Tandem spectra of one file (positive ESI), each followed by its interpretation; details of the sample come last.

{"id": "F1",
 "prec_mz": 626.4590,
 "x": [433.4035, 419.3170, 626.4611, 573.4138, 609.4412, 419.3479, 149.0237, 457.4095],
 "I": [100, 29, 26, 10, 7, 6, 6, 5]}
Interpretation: Likely formula C35H60O8 ([M+NH4]+, ion C35H64NO8+). RT = 4.7 min.
Candidates for C35H60O8 [M+NH4]+, with the chance of each: CCCCCCCCCCCCCCCCCCCCCCCc1cc(O)cc(OC2OC(C(=O)O)C(O)C(O)C2O)c1 (in silico) (14%) | CCCCCCCCCCCCCCCCCCCCCc1cc(OC)c(C)c(OC2OC(C(=O)O)C(O)C(O)C2O)c1 (in silico) (3%) | not listed (83%)
Annotated peaks: 149.0237 C8H5O3+ | 419.3170 C26H43O4+ | 433.4035 C29H53O2+ (loss of C6H11NO6) | 573.4138 C35H57O6+ (loss of 2 H2O + NH3) | 626.4611 C35H64NO8+ (precursor)

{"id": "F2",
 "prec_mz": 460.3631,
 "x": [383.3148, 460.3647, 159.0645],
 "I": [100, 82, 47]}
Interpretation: Best ion formula, uncertain: C25H50NO6+. RT = 4.7 min.
Annotated peaks: 159.0645 C7H11O4+ | 383.3148 C23H43O4+ (loss of C2H7NO2) | 460.3647 C25H50NO6+ (precursor)

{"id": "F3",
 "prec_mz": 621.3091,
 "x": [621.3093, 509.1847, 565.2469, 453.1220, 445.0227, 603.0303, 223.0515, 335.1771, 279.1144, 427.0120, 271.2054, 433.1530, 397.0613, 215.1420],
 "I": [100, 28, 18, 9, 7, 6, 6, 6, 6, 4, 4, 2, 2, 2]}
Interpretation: Likely formula C33H50O7P2 ([M+H]+, ion C33H51O7P2+). Class: Benzene and substituted derivatives. A better scan would help confirm this. RT = 4.7 min.
Candidates for C33H50O7P2 [M+H]+, with the chance of each: CC(C)(C)c1ccc(OP2OCC3(CO2)COP(=O)(Oc2ccc(C(C)(C)C)cc2C(C)(C)C)OC3)c(C(C)(C)C)c1 (29%) | CC(C)(C)c1ccc(OP2(=O)OCC3(CO2)COP(=O)(c2ccc(C(C)(C)C)cc2C(C)(C)C)OC3)c(C(C)(C)C)c1 (in silico) (3%) | not listed (68%)
Annotated peaks: 215.1420 C15H19O+ | 223.0515 C11H12O3P+ | 271.2054 C19H27O+ | 279.1144 C15H20O3P+ | 335.1771 C19H28O3P+ | 397.0613 C17H19O7P2+ | 433.1530 C19H31O7P2+ (loss of C14H20) | 453.1220 C21H27O7P2+ (loss of C12H24) | 509.1847 C25H35O7P2+ (loss of C8H16) | 565.2469 C29H43O7P2+ (loss of C4H8) | 621.3093 C33H51O7P2+ (precursor)

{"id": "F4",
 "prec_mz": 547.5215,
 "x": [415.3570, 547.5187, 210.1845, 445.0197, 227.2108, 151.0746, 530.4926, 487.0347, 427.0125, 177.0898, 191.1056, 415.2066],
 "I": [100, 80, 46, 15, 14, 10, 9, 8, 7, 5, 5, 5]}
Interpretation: Tentative formulas, best first: C35H67N2O2+, score 0.24. RT = 4.9 min

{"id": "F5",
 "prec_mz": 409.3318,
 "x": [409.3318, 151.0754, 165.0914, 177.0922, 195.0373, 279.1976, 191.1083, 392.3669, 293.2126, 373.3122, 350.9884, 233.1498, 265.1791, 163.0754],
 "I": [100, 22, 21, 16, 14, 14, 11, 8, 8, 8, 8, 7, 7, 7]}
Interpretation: Losses from the precursor: 2 H2O to 373.3122. Tentative formulas, best first: C25H45O4+, score 0.50. RT = 5.0 min

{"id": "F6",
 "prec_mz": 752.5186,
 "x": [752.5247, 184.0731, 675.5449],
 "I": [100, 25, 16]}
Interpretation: Likely the lipid PC 34:5 (C42H74NO8P, [M+H]+). RT = 5.2 min.
Annotated peaks: 184.0731 C5H15NO4P+ | 752.5247 C42H75NO8P+ (precursor)

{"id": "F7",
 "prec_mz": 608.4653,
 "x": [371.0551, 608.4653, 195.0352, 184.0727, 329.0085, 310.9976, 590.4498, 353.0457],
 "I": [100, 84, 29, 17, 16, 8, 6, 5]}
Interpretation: Best ion formula, uncertain: C32H67NO7P+. RT = 5.2 min

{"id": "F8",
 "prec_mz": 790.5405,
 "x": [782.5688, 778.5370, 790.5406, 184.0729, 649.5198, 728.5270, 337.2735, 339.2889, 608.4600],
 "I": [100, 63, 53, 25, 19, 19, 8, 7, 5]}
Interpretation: Best ion formula, uncertain: C45H77NO8P+. A better scan would help confirm this. RT = 5.2 min

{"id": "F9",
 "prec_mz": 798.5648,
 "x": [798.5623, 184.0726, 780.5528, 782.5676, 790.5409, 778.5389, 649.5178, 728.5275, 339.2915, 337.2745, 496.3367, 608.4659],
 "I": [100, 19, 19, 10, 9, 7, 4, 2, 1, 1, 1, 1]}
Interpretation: Likely formula C44H80NO9P ([M+H]+, ion C44H81NO9P+). Class: Glycerophospholipids. RT = 5.2 min.
Annotated peaks: 184.0726 C5H15NO4P+ | 337.2745 C21H37O3+ | 339.2915 C21H39O3+ | 608.4659 C32H67NO7P+ (loss of C12H14O2) | 728.5275 C40H75NO8P+ (loss of C4H6O) | 780.5528 C44H79NO8P+ (loss of H2O) | 798.5623 C44H81NO9P+ (precursor)

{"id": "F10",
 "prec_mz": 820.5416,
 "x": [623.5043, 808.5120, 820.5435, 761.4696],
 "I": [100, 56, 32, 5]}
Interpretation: Best ion formula, uncertain: C46H79NO9P+. A better scan would help confirm this. RT = 5.2 min

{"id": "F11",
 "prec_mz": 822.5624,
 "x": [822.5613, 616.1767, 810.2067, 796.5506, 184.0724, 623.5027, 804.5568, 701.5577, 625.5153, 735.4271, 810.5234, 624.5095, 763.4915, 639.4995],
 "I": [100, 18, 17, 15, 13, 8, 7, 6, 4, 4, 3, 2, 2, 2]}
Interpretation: Best ion formula, uncertain: C46H81NO9P+. Class: Glycerophospholipids. RT = 5.3 min.
Annotated peaks: 184.0724 C9H12O4+• | 763.4915 C43H72O9P+ (loss of C3H9N) | 796.5506 C44H79NO9P+ (loss of C2H2) | 804.5568 C46H79NO8P+ (loss of H2O) | 822.5613 C46H81NO9P+ (precursor)

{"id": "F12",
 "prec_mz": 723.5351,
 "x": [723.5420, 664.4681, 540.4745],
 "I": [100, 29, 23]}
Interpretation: Tentatively the lipid SM 34:2;O2 (C39H77N2O6P, [M+Na]+). RT = 5.3 min.
Annotated peaks: 540.4745 C34H63NNaO2+ (loss of C5H14NO4P) | 664.4681 C36H68NNaO6P+ (loss of C3H9N) | 723.5420 C39H77N2NaO6P+ (precursor)

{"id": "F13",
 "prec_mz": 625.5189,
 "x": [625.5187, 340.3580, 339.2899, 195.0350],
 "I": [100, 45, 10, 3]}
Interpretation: Best ion formula, uncertain: C41H69O4+. A better scan would help confirm this. RT = 5.4 min

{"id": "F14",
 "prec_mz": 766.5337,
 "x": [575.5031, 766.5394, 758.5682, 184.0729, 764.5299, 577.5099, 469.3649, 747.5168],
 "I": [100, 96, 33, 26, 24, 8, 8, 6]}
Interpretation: [M+Na]+ of C41H78NO8P; a weak lead is CCCCC=CCCCCCCCC(=O)OC(COC(=O)CCCCCCCCCC=CCCCCCCCC)COP(=O)(O)OCCN(C)C or something close to it. Class: Glycerophospholipids. RT = 5.4 min.
Candidates for C41H78NO8P [M+Na]+, with the chance of each: CCCCCCC=CCCCCCCCC(=O)OCC(COP(=O)(O)OCCN(C)C)OC(=O)CCCCCCCC=CCCCCCCCC (8%) | CCCCC=CCCCCCCCC(=O)OC(COC(=O)CCCCCCCCCC=CCCCCCCCC)COP(=O)(O)OCCN(C)C (6%) | CCCCCC=CCC=CCCCCCCCC(=O)OC(COC(=O)CCCCCCCCCCCCCCC)COP(=O)(O)OCCN(C)C (5%) | CCCCC=CCCCCCCCC(=O)OCC(COP(=O)(O)OCCN(C)C)OC(=O)CCCCCCCCCC=CCCCCCCCC (5%) | not listed (76%)

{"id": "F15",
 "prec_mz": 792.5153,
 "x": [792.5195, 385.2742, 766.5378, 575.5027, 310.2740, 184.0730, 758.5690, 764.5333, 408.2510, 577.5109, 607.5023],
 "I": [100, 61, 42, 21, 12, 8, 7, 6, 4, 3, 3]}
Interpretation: Tentatively the lipid PS O-38:7 (C44H74NO9P, [M+H]+). RT = 5.4 min.
Annotated peaks: 184.0730 C5H15NO4P+ | 310.2740 C19H36NO2+ | 385.2742 C25H37O3+ | 408.2510 C19H39NO6P+ | 575.5027 C37H67O4+ | 792.5195 C44H75NO9P+ (precursor)

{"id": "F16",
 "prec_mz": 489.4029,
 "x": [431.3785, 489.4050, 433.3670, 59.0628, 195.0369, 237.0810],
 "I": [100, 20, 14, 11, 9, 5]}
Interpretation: Tentative formulas, best first: C30H53N2O3+, score 0.09. RT = 5.5 min

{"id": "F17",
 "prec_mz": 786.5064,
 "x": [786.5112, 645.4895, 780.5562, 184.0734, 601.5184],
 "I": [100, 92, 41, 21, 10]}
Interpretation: Best ion formula, uncertain: C45H73NO8P+. A better scan would help confirm this. RT = 5.5 min.
Annotated peaks: 184.0734 C5H15NO4P+ | 601.5184 C39H69O4+ (loss of C6H4NO4P) | 645.4895 C43H65O4+ (loss of C2H8NO4P) | 786.5112 C45H73NO8P+ (precursor)

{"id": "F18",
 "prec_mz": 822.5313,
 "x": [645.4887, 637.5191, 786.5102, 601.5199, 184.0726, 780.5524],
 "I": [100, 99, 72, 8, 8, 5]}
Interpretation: Likely formula C45H76NO10P ([M+H]+, ion C45H77NO10P+). A better scan would help confirm this. RT = 5.5 min.
Annotated peaks: 184.0726 C5H15NO4P+ | 601.5199 C39H69O4+ | 786.5102 C45H73NO8P+ (loss of 2 H2O)

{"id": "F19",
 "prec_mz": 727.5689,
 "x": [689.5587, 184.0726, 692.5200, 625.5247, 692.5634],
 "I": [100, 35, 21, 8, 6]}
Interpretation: Tentatively the lipid SM 36:3;O2 (C41H79N2O6P, [M+H]+). RT = 5.5 min.
Annotated peaks: 184.0726 C5H15NO4P+ | 689.5587 C38H78N2O6P+ (loss of C3H2)

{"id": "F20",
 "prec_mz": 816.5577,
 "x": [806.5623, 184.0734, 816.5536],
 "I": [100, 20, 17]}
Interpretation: Best ion formula, uncertain: C47H79NO8P+. A better scan would help confirm this. Some main peaks are unassigned, so the spectrum may be mixed. RT = 5.5 min

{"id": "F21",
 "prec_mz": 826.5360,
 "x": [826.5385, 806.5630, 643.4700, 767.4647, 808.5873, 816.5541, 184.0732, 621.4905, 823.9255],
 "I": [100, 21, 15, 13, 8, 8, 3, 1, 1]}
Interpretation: Composition C46H78NNaO8P+; not identified further. RT = 5.5 min

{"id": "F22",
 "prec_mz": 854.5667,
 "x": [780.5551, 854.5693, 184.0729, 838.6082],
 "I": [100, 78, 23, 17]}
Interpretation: Best ion formula, uncertain: C50H81NO8P+. A better scan would help confirm this. RT = 5.5 min

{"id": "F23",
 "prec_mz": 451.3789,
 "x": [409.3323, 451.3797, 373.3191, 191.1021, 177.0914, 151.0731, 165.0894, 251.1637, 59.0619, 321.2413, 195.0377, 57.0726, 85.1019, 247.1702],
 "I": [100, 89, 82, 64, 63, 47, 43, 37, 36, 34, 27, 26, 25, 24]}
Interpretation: Losses from the precursor: C3H6 to 409.3323. Fragments with one fitting formula: 85.1019 C6H13+. RT = 5.5 min

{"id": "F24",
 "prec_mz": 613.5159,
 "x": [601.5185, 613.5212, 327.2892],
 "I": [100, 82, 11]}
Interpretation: Tentative formulas, best first: C40H69O4+, score 0.38; C35H69N2O6+, score 0.17. RT = 5.5 min

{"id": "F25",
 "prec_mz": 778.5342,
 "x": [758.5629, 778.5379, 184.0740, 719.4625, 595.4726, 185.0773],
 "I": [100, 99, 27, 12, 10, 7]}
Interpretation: Best ion formula, uncertain: C44H77NO8P+. RT = 5.8 min

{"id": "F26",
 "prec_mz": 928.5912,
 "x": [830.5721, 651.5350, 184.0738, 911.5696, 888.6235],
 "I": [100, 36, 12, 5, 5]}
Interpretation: Best ion formula, uncertain: C49H87NO13P+. A better scan would help confirm this. RT = 5.8 min.
Annotated peaks: 184.0738 C5H15NO4P+ | 911.5696 C49H84O13P+ (loss of NH3)

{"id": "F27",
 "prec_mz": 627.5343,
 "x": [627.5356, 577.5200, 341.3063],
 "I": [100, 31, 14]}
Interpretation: Likely formula C41H72O5 ([M+H-H2O]+, ion C41H71O4+). RT = 5.8 min.
Annotated peaks: 341.3063 C21H41O3+ | 577.5200 C37H69O4+ (loss of C4H2) | 627.5356 C41H71O4+ (precursor)

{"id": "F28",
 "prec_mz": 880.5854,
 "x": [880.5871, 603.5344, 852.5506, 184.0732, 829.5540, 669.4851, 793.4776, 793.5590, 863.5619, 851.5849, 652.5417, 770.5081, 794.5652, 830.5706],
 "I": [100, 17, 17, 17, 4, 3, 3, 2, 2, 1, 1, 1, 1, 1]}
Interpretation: Best ion formula, uncertain: C45H87NO13P+. A better scan would help confirm this. RT = 5.8 min.
Annotated peaks: 184.0732 C5H15NO4P+ | 603.5344 C39H71O4+ | 652.5417 C39H75NO4P+ | 669.4851 C38H70O7P+ | 793.5590 C42H82O11P+ (loss of C3H5NO2) | 863.5619 C45H84O13P+ (loss of NH3) | 880.5871 C45H87NO13P+ (precursor)

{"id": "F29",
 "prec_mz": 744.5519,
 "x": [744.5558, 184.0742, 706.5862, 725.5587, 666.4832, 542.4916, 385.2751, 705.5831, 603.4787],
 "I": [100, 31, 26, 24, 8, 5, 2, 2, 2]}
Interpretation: Composition C41H79NO8P+; not identified further. RT = 5.8 min

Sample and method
Organism or sample type: Rattus norvegicus
Preparation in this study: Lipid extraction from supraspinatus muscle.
Setting: right shoulder
Material: supraspinatus muscle
Time: 0 days after surgery
Health: rotator cuff tear
Study: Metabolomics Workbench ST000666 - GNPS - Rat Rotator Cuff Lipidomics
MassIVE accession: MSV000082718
